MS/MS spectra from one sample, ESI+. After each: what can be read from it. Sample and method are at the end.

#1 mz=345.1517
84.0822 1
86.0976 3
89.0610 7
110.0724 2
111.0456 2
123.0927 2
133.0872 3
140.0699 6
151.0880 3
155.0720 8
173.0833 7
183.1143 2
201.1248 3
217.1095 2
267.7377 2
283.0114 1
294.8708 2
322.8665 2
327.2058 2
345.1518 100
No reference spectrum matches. Formula: undetermined. Small ions: 123.0927 C7H11N2+, 89.0610 C4H9O2+, 86.0976 C5H12N+, 84.0822 C5H10N+. Often a marker: 89.0610 (polyethylene glycol unit), 86.0976 (leucine or isoleucine immonium), 84.0822 (lysine or pipecolate immonium); isomers are possible. Observed at 104 s.

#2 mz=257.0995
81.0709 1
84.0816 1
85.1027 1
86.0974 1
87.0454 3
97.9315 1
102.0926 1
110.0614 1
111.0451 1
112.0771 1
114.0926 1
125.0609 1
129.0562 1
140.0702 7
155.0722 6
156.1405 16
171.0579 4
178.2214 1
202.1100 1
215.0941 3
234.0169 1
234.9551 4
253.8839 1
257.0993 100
Composition C10H18NaO6+; not identified further. Another ion of the same compound would help confirm this. Observed at 104 s.

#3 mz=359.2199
86.0978 4 C5H12N+
89.0611 4
106.0664 2
123.0918 100 C7H11N2+
124.0955 9
149.0710 24 C8H9N2O+
166.0976 15 C8H12N3O+
167.1041 3
167.1201 18
168.1239 5
193.0996 6
271.1551 7 C15H19N4O+ (loss of C3H8N2O)
314.1606 32 C16H20N5O2+ (loss of C2H7N)
315.1699 5
Ion formula probably C18H27N6O2+. (p = 0.65). Observed at 104 s.

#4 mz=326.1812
86.0975 2
87.0454 11 C4H7O2+
89.0602 100 C4H9O2+
90.0639 2
99.0451 2
101.0604 3
103.0761 2
107.0712 2
110.0728 7
133.0859 56
149.0727 8
167.0837 8
177.1148 10 C11H15NO+•
207.1155 7
243.9575 2
280.1686 3
283.1768 4
326.1820 2 precursor
Ion C13H28NO8+, likely [M+H]+ of C13H27NO8; structure open. (p = 0.86). Observed at 106 s.
Structure candidates for C13H27NO8 [M+H]+, most likely first: NC(=O)OCCOCCOCCOCCOCCOCCO, p=0.47 | not listed, p=0.53

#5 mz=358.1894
86.0976 5 C5H12N+
87.0453 7 C4H7O2+
89.0602 19
103.0394 16 C4H7O3+
103.0768 8 C5H11O2+
106.0664 3
110.0725 7 C5H8N3+
122.0854 8
123.0918 100 C7H11N2+
133.0876 13
140.0690 3
147.0665 2
149.0709 43 C8H9N2O+
149.1074 11 C9H13N2+
150.0759 3
166.0973 23 C8H12N3O+
167.1179 58 C9H15N2O+
168.1229 3
175.0878 4 C10H11N2O+
183.1148 2
193.0974 10 C10H13N2O2+
271.1584 6
314.1611 32 C16H20N5O2+ (loss of C2H4O)
315.1859 7
358.1864 15 precursor
Ion C18H24N5O3+, likely [M+H]+ of C18H23N5O3; structure open. This scan alone may not settle the call. (p = 0.76). Observed at 106 s.

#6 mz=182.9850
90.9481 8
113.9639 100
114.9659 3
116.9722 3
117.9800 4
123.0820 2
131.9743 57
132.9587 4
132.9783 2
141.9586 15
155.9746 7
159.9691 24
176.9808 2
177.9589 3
Likely inorganic or metal-containing ion. (p = 0.80). Observed at 107 s.

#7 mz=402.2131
81.0711 7 C6H9+
84.0822 9 C5H10N+
86.0977 3
89.0612 3
102.0926 7 C5H12NO+
103.0765 3
110.0727 7
123.0930 4
123.1170 30 C9H15+
129.1034 3
140.0681 19
145.0495 26 C6H9O4+
149.0724 7
155.0721 3
162.0780 8
166.0992 3
167.1180 21
193.0992 3
202.1073 100 C9H16NO4+
203.1112 14
211.1469 3
219.1155 3
228.1251 4
237.1276 2
358.1930 9
402.2121 53 precursor
Ion C19H32NO8+, likely [M+H]+ of C19H31NO8; structure open. Class: Carboxylic acids and derivatives. This scan alone may not settle the call. (p = 0.91). Observed at 107 s.
Structure candidates for C19H31NO8 [M+H]+, most likely first: CC1(C)CC(OC(=O)CCC(=O)O)CC(C)(C)N1CCOC(=O)CCC(=O)O (in silico), p=0.20 | not listed, p=0.80

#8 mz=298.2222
86.0977 3
87.0446 9 C4H7O2+
89.0602 49 C4H9O2+
103.0393 12 C4H7O3+
103.0757 60 C5H11O2+
104.0797 3
109.0773 8
117.0561 8 C5H9O3+
123.0920 21
131.0717 2
133.0859 37
134.0906 3
147.1016 27 C7H15O3+
149.0712 13
150.0756 2
151.0881 7
177.1119 11
192.0784 2
193.0997 7
253.1393 7
253.1643 100 C11H25O6+ (loss of C2H7N)
254.1677 17
298.2222 24 precursor
Ion formula probably C13H32NO6+. (p = 0.57). Observed at 108 s.

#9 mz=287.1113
86.0979 4 C5H12N+
90.9775 1
100.0768 1
114.0916 12 C6H12NO+
129.1023 4 C6H13N2O+
139.0875 1
143.1191 1
155.0712 1
157.0983 1
158.1175 28
200.0429 46 C8H7N3NaO2+ (loss of C4H9NO)
201.0462 5
208.8852 1
226.8972 3
263.9089 3
264.8761 1
287.1112 100 precursor
Ion C12H16N4NaO3+, likely [M+Na]+ of C12H16N4O3; structure open. Another ion of the same compound would help confirm this. (p = 0.81). Observed at 108 s.

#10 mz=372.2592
87.0451 6 C4H7O2+
89.0602 100 C4H9O2+
90.0644 7
103.0403 16 C4H7O3+
110.0726 4
133.0860 100
140.0588 6
140.0698 34
147.0658 3
149.0731 3
173.0850 4
177.1124 29 C8H17O4+
218.9362 3
221.1409 5
225.1857 3
239.1501 4
283.1774 6 C12H27O7+ (loss of C4H11NO)
327.2010 68 C14H31O8+ (loss of C2H7N)
328.2111 14
372.2639 5 precursor
Ion formula probably C16H38NO8+. Class: Organooxygen compounds. (p = 0.87). Observed at 109 s.

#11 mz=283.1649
87.0454 5 C4H7O2+
89.0602 26
100.0768 2
103.0393 17 C4H7O3+
103.0758 28 C5H11O2+
106.0666 8 C7H8N+
110.0722 4
117.0561 7 C5H9O3+
117.0912 10 C6H13O2+
123.0933 6
124.0767 3
133.0861 14
135.0929 2
137.1086 2
147.1016 13 C7H15O3+
149.0709 100 C8H9N2O+
150.0743 10
151.0874 2
163.0985 2
163.1250 3
167.0815 64 C8H11N2O2+
168.0869 6
207.1125 40 C11H15N2O2+ (loss of C3H8O2)
208.1183 8
209.1400 3
239.1491 11
267.1482 7
283.1641 10 precursor
Ion formula probably C14H23N2O4+. (p = 0.53). Observed at 110 s.

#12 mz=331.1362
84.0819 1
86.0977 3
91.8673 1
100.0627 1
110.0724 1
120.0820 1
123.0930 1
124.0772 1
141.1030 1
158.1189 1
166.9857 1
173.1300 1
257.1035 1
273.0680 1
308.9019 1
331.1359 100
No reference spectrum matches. Formula: undetermined. Small ions: 124.0772 C7H10NO+, 123.0930 C7H11N2+, 120.0820 C8H10N+, 86.0977 C5H12N+, 84.0819 C5H10N+. Often a marker: 120.0820 (phenylalanine immonium), 86.0977 (leucine or isoleucine immonium), 84.0819 (lysine or pipecolate immonium); isomers are possible. Observed at 110 s.

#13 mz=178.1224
88.0228 2
91.0233 4
91.0547 17 C7H7+ (loss of C4H9NO)
93.0586 2
106.0667 4
108.0810 17 C7H10N+ (loss of C4H6O)
116.9651 3
119.0493 52 C8H7O+ (loss of C3H9N)
120.0540 4
121.0664 2
123.0919 5
124.0765 1
132.9604 2
134.0601 6 C8H8NO+ (loss of C3H8)
134.9755 4
135.0931 3
136.0757 3 C8H10NO+ (loss of C3H6)
141.9599 1
149.0709 10
149.1072 14
151.0884 3
155.9767 7
161.0729 10
162.0549 7
172.9526 4
174.9849 11
175.0865 11
178.1225 100 precursor
Ion C11H16NO+, likely [M+H]+ of C11H15NO; structure open. (p = 0.88). Observed at 111 s.

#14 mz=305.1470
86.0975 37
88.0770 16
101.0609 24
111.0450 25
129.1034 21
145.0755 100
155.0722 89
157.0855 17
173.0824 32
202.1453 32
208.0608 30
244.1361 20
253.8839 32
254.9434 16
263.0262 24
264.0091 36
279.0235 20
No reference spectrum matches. Formula: undetermined. Small ions: 129.1034 C6H13N2O+, 111.0450 C6H7O2+, 101.0609 C5H9O2+, 88.0770 C4H10NO+, 86.0975 C5H12N+. Often a marker: 86.0975 (leucine or isoleucine immonium); isomers are possible. Observed at 111 s.

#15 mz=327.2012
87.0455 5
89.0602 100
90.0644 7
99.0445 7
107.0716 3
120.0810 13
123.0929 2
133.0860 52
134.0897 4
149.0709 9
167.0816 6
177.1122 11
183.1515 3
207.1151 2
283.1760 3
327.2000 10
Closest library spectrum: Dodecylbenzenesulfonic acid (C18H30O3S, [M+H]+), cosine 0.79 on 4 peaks; too weak to name it. Ranked ion formulas (unconfirmed): C14H31O8+ (score 0.48, explains 59%). Small ions: 120.0810 C8H10N+, 89.0602 C4H9O2+. Often a marker: 89.0602 (polyethylene glycol unit); isomers are possible. Observed at 112 s.

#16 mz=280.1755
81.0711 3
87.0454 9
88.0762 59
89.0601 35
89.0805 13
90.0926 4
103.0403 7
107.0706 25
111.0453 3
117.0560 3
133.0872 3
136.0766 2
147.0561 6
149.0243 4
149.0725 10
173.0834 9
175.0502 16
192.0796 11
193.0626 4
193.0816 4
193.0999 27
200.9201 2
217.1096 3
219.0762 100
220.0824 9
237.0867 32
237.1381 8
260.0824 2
Ion formula probably C12H26NO6+. Some main peaks are unassigned, so the spectrum may be mixed. Observed at 112 s.

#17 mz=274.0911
84.0459 2
86.0975 1
88.0767 2
100.0771 4 C5H10NO+
111.0458 1
114.0924 3 C6H12NO+
119.0025 2
123.1183 4
124.1214 3
125.1086 2
126.0922 2
149.0716 2 C8H9N2O+
155.0717 2
158.9776 2
163.0277 14
164.0332 1
166.0988 2 C8H12N3O+
181.0404 6
188.0793 47
189.0851 5
214.0585 57 C9H9N3NaO2+ (loss of CH4N2O)
215.0617 6
231.0852 32 C9H12N4NaO2+ (loss of HNCO)
232.0918 4
256.1465 1
257.0641 47 C10H10N4NaO3+ (loss of NH3)
258.0668 7
274.0910 100 precursor
Ion formula probably C10H13N5NaO3+. (p = 0.59). Observed at 113 s.

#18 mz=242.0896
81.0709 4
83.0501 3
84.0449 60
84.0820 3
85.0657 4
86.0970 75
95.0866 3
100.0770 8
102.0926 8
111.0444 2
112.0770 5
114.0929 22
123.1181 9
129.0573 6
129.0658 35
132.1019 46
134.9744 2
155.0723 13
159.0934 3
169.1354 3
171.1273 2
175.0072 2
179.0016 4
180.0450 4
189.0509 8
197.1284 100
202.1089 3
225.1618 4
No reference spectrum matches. Formula: undetermined. Small ions: 129.0658 C5H9N2O2+, 102.0926 C5H12NO+, 100.0770 C5H10NO+, 86.0970 C5H12N+, 84.0449 C4H6NO+. Often a marker: 86.0970 (leucine or isoleucine immonium), 84.0449 (glutamate or glutamine fragment); isomers are possible. Observed at 114 s.

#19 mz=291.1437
81.0710 4 C6H9+
83.0497 29 C5H7O+
89.0609 4
101.0601 31 C5H9O2+
102.0917 32
111.0443 100 C6H7O2+
112.0482 6
123.0805 17 C8H11O+
123.1171 17 C9H15+
129.0546 79 C6H9O3+
145.0514 8
147.0650 24 C6H11O4+
155.0701 38
158.1187 5
159.1228 9
162.9913 7
163.0287 7
173.0809 58
181.0035 11
182.9971 4
185.0810 16 C9H13O4+
193.1386 53
202.1072 34
217.1070 23 C10H17O5+ (loss of C3H6O2)
229.1104 9
273.0690 11
273.1371 8
291.1441 36 precursor
Ion C13H23O7+, likely [M+H]+ of C13H22O7; structure open. (p = 0.73). Observed at 115 s.

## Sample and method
Sample origin: Homo sapiens
MS platform: Q Exactive
Preparation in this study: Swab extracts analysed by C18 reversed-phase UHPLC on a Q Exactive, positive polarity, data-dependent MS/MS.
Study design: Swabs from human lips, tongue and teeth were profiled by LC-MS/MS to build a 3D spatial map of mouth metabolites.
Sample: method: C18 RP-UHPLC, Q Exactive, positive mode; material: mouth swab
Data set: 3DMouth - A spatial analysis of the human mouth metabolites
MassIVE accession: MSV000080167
